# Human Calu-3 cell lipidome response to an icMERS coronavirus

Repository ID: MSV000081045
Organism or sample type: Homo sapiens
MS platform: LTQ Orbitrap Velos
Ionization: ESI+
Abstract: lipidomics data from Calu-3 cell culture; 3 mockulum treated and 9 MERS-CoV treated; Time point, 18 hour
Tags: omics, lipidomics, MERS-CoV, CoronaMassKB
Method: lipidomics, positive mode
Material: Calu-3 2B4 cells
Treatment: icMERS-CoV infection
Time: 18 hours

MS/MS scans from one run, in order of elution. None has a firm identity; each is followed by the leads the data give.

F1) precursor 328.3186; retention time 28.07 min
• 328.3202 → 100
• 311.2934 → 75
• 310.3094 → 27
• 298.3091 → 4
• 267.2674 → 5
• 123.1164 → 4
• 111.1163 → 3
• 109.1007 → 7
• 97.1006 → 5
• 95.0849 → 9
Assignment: [M+H]+ of C20H41NO2; probably NAE 18:0, CCCCCCCCCCCCCCCCCC(=O)NCCO or a near isomer. Class: Organonitrogen compounds.
Chance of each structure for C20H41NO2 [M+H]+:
0.70 NAE 18:0, CCCCCCCCCCCCCCCCCC(=O)NCCO
0.30 something else
Peak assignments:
95.0849: C7H11+
97.1006: C7H13+
109.1007: C8H13+
111.1163: C8H15+
123.1164: C9H15+
267.2674: C18H35O+ loss of C2H7NO
298.3091: C19H40NO+ loss of CH2O
310.3094: C20H40NO+ loss of H2O
311.2934: C20H39O2+ loss of NH3
328.3202: C20H42NO2+ precursor

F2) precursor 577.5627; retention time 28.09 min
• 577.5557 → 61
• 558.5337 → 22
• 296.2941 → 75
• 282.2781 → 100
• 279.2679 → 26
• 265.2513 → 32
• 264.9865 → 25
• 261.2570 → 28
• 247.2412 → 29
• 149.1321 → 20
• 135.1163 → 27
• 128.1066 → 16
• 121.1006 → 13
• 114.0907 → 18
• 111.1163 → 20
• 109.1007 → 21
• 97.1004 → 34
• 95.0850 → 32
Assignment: Fragments with one fitting formula: 149.1321 C11H17+, 135.1163 C10H15+, 128.1066 C7H14NO+, 121.1006 C9H13+, 114.0907 C6H12NO+, 111.1163 C8H15+, 109.1007 C8H13+, 97.1004 C7H13+, 95.0850 C7H11+. Ranked ion formulas (unconfirmed): C37H73N2O2+ (87% of fragment height).

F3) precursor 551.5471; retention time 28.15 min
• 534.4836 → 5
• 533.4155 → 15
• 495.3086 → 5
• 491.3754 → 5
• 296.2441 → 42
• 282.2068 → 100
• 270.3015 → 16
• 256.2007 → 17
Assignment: Ranked ion formulas (unconfirmed): C35H71N2O2+ (47% of fragment height).

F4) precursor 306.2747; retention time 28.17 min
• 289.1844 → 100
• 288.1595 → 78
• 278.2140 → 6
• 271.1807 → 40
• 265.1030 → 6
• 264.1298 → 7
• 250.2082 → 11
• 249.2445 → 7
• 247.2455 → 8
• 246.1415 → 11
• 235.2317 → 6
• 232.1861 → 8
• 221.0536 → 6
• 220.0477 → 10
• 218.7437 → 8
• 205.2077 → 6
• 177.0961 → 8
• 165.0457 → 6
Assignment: Ion formula probably C18H37NNaO+. Another ion of the same compound would help confirm this. Some main peaks are unassigned, so the spectrum may be mixed.

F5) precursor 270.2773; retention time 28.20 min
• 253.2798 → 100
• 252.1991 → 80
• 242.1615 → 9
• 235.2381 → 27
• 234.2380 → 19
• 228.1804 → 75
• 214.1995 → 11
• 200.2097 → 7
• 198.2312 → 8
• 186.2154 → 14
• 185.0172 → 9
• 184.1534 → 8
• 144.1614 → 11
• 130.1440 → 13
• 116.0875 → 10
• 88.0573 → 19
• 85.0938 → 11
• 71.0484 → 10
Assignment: Ion formula probably C17H36NO+.

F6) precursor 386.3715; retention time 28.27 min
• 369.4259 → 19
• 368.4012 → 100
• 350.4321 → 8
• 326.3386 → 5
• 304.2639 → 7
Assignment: Composition C22H48N3O2+; not identified further. A better scan would help confirm this. Some main peaks are unassigned, so the spectrum may be mixed.

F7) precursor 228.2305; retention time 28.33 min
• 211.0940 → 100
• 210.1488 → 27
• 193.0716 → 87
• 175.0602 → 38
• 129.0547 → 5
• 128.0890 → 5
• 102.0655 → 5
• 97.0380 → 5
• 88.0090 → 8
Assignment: Unknown.

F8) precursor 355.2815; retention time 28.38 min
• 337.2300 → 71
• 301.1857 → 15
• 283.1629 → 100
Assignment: Ion formula probably C21H39O4+. Some main peaks are unassigned, so the spectrum may be mixed.

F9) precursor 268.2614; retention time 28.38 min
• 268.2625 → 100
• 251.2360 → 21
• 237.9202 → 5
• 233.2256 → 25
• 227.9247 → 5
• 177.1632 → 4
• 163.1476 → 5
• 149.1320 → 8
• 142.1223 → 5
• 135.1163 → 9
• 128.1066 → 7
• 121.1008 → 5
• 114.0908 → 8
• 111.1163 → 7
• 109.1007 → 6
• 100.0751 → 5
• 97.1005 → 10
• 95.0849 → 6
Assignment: Probably FA 17:1 amide, C17H33NO, as [M+H]+.
Peak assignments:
95.0849: C7H11+
97.1005: C7H13+
100.0751: C5H10NO+
109.1007: C8H13+
111.1163: C8H15+
114.0908: C6H12NO+
121.1008: C9H13+
128.1066: C7H14NO+
135.1163: C10H15+
142.1223: C8H16NO+
233.2256: C17H29+ loss of H2O + NH3
251.2360: C17H31O+ loss of NH3
268.2625: C17H34NO+ precursor

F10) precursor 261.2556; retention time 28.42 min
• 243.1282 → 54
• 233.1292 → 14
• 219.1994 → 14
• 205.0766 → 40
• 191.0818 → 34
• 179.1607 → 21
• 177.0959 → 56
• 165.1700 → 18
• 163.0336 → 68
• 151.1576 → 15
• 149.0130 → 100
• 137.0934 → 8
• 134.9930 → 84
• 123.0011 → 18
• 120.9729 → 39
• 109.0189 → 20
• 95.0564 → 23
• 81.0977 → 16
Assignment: Composition C19H33+; not identified further. A better scan would help confirm this. Some main peaks are unassigned, so the spectrum may be mixed.

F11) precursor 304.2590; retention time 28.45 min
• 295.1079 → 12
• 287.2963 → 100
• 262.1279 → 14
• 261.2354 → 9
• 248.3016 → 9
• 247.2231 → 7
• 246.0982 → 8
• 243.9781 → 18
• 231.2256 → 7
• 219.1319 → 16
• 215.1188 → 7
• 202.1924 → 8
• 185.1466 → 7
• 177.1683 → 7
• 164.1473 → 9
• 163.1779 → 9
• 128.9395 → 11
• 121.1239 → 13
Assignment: Composition C18H35NNaO+; not identified further. Another ion of the same compound would help confirm this.

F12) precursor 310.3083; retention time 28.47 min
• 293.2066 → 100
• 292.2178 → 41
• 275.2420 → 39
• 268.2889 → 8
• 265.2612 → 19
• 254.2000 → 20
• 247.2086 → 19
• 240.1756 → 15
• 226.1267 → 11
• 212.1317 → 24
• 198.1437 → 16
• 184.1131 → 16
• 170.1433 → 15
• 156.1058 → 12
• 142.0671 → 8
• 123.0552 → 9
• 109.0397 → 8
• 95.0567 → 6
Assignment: Fragments with one fitting formula: 109.0397 C5H5N2O+.

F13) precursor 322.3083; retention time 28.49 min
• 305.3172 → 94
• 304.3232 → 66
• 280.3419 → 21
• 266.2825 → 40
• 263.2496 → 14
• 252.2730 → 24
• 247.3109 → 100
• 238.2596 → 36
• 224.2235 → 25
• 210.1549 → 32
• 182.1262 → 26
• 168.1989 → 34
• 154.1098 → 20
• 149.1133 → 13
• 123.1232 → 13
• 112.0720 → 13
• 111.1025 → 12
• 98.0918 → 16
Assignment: Composition C21H40NO+; not identified further. A better scan would help confirm this.

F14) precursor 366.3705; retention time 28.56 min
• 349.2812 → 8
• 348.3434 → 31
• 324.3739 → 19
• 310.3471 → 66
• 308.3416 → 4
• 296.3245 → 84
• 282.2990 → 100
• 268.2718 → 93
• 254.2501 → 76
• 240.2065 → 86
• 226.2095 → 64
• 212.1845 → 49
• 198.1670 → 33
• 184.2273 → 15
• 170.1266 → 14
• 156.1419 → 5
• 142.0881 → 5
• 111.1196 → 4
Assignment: Ion formula probably C24H48NO+. A better scan would help confirm this. Some main peaks are unassigned, so the spectrum may be mixed.

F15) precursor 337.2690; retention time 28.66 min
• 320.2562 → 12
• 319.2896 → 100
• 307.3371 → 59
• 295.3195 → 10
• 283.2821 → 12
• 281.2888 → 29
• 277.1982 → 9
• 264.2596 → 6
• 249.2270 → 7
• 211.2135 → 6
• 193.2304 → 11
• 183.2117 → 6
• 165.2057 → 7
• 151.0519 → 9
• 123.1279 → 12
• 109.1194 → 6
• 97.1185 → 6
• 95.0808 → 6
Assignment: Ion formula probably C19H38NaO3+. Another ion of the same compound would help confirm this. Some main peaks are unassigned, so the spectrum may be mixed.

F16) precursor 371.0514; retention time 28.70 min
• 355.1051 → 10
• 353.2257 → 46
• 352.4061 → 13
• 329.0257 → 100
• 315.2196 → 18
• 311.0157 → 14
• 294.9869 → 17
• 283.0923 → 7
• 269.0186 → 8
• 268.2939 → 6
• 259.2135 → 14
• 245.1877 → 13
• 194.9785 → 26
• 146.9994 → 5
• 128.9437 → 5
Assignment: Likely metal adduct ion. A better scan would help confirm this.

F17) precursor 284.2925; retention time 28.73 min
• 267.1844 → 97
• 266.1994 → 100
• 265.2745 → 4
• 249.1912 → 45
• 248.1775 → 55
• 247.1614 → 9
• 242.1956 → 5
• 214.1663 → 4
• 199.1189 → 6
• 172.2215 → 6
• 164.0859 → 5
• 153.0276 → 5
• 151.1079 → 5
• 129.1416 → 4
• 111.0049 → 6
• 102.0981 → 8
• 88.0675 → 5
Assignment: Ion formula probably C18H38NO+. Some main peaks are unassigned, so the spectrum may be mixed.

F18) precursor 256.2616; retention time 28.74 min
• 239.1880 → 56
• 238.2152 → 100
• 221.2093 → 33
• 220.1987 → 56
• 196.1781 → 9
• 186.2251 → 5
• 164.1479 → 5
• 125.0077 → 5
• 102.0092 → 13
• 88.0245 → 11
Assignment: Ion formula probably C16H34NO+. A better scan would help confirm this. Some main peaks are unassigned, so the spectrum may be mixed.

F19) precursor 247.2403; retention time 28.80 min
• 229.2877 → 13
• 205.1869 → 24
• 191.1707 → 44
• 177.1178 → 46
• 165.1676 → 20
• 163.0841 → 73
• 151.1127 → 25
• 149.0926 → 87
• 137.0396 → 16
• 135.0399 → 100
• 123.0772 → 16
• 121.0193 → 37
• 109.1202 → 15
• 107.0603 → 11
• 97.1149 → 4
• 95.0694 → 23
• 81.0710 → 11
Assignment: Composition C18H31+; not identified further. A better scan would help confirm this. Some main peaks are unassigned, so the spectrum may be mixed.

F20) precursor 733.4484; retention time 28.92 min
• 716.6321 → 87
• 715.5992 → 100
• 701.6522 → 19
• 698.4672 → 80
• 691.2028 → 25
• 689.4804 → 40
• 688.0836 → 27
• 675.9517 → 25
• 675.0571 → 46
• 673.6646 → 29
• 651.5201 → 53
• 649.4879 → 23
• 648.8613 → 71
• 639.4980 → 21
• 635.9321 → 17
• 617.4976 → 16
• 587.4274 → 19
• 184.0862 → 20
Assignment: Ion formula probably C41H65O11+. A better scan would help confirm this. Some main peaks are unassigned, so the spectrum may be mixed.

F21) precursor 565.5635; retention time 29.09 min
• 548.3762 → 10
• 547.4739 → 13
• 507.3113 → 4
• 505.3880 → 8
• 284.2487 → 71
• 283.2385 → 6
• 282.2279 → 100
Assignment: Composition C36H73N2O2+; not identified further. A better scan would help confirm this.

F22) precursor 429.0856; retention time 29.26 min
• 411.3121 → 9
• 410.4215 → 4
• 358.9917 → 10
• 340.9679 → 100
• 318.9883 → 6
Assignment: Likely siloxane background ion. A better scan would help confirm this.

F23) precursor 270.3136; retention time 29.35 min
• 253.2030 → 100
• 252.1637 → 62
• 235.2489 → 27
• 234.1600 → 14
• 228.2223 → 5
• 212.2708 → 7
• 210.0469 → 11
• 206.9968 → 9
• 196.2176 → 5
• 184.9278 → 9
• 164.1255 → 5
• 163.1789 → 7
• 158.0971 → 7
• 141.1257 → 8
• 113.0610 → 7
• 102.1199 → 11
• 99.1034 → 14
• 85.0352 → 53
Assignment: Ion formula probably C18H40N+. Some main peaks are unassigned, so the spectrum may be mixed.

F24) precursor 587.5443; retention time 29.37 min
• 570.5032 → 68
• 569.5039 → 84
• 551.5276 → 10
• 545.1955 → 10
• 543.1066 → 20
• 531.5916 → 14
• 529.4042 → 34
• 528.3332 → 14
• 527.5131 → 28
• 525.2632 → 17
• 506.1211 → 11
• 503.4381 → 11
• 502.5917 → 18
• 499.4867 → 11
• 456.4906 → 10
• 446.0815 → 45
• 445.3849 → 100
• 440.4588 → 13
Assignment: Composition C36H72N2NaO2+; not identified further. Another ion of the same compound would help confirm this.

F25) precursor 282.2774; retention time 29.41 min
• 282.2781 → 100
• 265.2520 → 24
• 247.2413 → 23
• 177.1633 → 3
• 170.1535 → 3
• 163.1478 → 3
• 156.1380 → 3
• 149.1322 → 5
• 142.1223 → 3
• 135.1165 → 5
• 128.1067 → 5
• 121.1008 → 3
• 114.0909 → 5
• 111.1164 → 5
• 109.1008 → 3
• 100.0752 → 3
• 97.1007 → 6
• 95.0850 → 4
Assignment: A weak lead: FA 18:1 amide, C18H35NO, [M+H]+.
Peak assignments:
95.0850: C7H11+
97.1007: C7H13+
100.0752: C5H10NO+
109.1008: C8H13+
111.1164: C8H15+
114.0909: C6H12NO+
121.1008: C9H13+
128.1067: C7H14NO+
135.1165: C10H15+
142.1223: C8H16NO+
149.1322: C11H17+
156.1380: C9H18NO+
170.1535: C10H20NO+
247.2413: C18H31+ loss of H2O + NH3
265.2520: C18H33O+ loss of NH3
282.2781: C18H36NO+ precursor
